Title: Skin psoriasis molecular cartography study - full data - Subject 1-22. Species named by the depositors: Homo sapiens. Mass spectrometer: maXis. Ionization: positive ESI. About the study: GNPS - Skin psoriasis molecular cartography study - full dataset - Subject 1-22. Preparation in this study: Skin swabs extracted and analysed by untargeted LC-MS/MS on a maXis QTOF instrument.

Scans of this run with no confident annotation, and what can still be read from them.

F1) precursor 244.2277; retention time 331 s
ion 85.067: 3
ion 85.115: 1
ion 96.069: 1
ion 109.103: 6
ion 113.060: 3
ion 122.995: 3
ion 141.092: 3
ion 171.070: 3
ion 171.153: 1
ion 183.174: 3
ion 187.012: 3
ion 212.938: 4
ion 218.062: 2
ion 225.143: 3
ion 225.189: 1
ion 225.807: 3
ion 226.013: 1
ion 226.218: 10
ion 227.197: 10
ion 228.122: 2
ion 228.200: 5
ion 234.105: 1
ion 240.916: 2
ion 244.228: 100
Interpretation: Tentative composition C14H30NO2+.

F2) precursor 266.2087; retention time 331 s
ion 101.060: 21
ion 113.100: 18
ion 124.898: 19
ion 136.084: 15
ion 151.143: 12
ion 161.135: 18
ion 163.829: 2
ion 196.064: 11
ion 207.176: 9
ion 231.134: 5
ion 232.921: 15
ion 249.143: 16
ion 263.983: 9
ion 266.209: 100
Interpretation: Tentative composition C14H29NNaO2+. Another ion of the same compound would help confirm this.

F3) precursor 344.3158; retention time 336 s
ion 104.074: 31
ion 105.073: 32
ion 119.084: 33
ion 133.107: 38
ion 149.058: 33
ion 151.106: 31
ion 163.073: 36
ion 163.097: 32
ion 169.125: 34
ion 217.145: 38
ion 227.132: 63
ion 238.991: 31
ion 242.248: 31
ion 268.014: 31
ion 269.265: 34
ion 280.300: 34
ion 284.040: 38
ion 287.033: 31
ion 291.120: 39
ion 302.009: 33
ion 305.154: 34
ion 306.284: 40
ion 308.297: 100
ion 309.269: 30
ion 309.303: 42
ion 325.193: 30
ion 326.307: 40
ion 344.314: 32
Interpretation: Composition C20H42NO3+; not identified further. Much of the strong signal is not assigned to this ion.

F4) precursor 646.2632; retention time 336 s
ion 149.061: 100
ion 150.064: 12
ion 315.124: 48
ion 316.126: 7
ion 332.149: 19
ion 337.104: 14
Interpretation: Tentatively Diethylene glycol dibenzoate, O=C(OCCOCCOC(=O)c1ccccc1)c1ccccc1 (C18H18O5, [2M+NH4]+). Another ion of the same compound would help confirm this. (p = 0.66).
Peaks: 332.149 = C18H22NO5+; 315.124 = C18H19O5+; 149.061 = C9H9O2+

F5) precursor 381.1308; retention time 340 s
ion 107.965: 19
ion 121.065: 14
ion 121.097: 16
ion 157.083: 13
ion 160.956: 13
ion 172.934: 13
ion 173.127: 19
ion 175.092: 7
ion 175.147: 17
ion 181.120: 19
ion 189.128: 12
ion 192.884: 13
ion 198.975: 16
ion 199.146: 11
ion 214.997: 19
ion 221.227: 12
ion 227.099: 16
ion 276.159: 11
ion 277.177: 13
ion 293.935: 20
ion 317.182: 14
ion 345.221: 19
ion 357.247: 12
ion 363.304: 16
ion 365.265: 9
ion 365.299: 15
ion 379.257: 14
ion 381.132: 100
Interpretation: Tentative composition C20H22NaO6+. Much of the strong signal is not assigned to this ion.

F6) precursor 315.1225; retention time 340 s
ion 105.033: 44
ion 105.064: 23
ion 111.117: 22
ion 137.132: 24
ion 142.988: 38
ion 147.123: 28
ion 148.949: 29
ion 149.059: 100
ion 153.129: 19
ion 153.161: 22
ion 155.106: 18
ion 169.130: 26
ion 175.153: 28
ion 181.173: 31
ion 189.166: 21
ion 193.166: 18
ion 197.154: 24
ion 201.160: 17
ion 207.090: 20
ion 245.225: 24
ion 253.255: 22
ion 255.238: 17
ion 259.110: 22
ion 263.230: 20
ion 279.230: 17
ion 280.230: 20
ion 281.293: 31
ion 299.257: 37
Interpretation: Likely formula C18H18O5 ([M+H]+, ion C18H19O5+). Much of the strong signal is not assigned to this ion.

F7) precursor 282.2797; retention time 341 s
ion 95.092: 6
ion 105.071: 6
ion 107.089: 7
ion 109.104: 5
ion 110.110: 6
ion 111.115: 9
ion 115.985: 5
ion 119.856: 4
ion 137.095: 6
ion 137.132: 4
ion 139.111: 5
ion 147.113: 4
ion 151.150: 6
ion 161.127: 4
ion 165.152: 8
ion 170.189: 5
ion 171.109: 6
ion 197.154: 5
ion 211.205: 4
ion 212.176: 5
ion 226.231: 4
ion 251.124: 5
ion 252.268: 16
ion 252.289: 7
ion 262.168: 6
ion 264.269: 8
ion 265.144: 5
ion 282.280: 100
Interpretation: Tentative composition C18H36NO+.

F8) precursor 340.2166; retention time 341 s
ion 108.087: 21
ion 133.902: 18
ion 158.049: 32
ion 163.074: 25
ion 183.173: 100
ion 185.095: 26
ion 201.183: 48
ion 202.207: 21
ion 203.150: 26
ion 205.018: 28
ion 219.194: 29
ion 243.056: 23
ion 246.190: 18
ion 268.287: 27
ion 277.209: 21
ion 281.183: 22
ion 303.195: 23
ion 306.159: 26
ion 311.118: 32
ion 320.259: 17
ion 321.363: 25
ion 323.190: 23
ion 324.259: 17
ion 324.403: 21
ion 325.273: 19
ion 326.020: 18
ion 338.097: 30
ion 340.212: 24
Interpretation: Tentative composition C15H34NO5S+.
